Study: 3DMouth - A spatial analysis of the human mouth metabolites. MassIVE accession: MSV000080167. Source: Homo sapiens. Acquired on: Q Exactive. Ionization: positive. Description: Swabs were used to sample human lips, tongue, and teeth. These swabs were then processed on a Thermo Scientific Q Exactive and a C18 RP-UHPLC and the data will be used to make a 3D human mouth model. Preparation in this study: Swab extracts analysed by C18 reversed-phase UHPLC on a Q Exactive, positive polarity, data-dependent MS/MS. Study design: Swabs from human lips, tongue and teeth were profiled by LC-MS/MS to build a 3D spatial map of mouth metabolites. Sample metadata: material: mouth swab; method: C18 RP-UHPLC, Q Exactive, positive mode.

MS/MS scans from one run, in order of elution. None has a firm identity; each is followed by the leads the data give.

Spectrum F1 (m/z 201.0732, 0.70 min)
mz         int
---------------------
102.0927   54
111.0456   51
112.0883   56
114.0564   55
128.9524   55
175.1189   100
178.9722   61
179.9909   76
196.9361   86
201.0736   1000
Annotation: Formula: undetermined. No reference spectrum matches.

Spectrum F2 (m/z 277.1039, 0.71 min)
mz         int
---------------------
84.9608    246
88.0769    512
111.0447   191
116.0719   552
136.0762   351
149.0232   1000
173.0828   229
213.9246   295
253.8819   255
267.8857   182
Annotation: Small ions: 111.0447 C6H7O2+. Formula: undetermined. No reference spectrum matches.

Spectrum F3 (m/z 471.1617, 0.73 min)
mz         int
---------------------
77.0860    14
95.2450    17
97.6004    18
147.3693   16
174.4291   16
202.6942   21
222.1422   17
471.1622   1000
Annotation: Best ion formula, uncertain: C20H32KO10+. Another ion of the same compound would help confirm this.

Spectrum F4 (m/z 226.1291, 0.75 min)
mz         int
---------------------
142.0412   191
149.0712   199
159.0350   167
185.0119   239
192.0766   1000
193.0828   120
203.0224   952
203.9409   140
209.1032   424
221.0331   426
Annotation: Best ion formula, uncertain: C9H16N5O2+. Much of the strong signal is not assigned to this ion.

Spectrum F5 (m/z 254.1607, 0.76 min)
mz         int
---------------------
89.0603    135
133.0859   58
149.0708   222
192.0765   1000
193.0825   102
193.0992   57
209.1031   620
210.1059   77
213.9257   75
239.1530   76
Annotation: Losses from the precursor: C2H7N to 209.1031. Small ions: 89.0603 C4H9O2+. Formula: undetermined. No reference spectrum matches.

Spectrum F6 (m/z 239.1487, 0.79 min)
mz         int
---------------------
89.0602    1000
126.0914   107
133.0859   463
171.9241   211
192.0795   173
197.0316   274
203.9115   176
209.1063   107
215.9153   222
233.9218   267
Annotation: [M+H]+ of C10H22O6; a weak lead is pentaethylene glycol, OCCOCCOCCOCCOCCO or something close to it.

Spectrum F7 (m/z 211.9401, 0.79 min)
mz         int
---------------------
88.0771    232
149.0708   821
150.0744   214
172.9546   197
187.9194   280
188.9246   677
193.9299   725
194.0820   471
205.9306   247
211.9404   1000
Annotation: Reads as inorganic or metal-containing ion. This scan alone may not settle the call.

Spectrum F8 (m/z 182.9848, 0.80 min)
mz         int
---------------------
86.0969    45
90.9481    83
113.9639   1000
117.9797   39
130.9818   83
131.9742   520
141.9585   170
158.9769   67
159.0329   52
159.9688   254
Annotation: Reads as inorganic or metal-containing ion.

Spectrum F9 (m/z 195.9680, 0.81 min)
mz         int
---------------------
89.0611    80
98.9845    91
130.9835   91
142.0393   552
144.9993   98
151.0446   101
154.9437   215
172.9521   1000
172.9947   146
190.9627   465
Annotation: Reads as inorganic or metal-containing ion. This scan alone may not settle the call.

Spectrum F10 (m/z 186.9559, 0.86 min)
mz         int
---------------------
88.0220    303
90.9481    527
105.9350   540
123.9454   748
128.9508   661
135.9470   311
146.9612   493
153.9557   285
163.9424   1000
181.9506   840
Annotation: Reads as inorganic or metal-containing ion.

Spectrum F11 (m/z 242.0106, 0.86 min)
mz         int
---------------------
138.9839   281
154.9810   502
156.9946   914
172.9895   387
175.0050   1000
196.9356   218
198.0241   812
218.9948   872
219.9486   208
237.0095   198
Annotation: Reads as iron adduct ion (FeC8H12NO4+).

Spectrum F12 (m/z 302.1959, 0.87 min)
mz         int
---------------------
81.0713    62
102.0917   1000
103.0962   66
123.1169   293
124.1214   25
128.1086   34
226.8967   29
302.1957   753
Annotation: [M+H]+ of C15H27NO5; best candidate, uncertain: CC1(C)CC(OC(=O)CCC(=O)O)CC(C)(C)N1CCO.
Structure candidates for C15H27NO5 [M+H]+, most likely first: CC1(C)CC(OC(=O)CCC(=O)O)CC(C)(C)N1CCO, p=66%; CC1(C)CC(O)CC(C)(C)N1CCOC(=O)CCC(=O)O, p=5%; CCON1C(C)(C)CC(OC(=O)CCC(=O)O)CC1(C)C, p=4%; CC(O)N1C(C)(C)CC(OC(=O)CCC(=O)O)CC1(C)C, p=3%; other, p=22%
Peak assignments: 102.0917: C5H12NO+; 123.1169: C9H15+; 302.1957: C15H28NO5+ (precursor)

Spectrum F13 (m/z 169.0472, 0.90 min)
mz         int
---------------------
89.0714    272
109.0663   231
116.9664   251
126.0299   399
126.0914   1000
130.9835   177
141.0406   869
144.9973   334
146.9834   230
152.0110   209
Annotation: Best ion formula, uncertain: C6H10NaO4+. This scan alone may not settle the call.

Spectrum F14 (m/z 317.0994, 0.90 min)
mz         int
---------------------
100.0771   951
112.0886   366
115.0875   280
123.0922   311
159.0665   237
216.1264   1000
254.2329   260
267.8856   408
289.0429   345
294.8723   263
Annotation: Small ions: 123.0922 C7H11N2+, 115.0875 C5H11N2O+. Formula: undetermined. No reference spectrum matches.

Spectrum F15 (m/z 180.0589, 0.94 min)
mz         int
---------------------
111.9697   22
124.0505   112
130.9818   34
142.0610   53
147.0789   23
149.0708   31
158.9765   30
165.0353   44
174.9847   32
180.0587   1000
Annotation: Formula: undetermined. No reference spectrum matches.
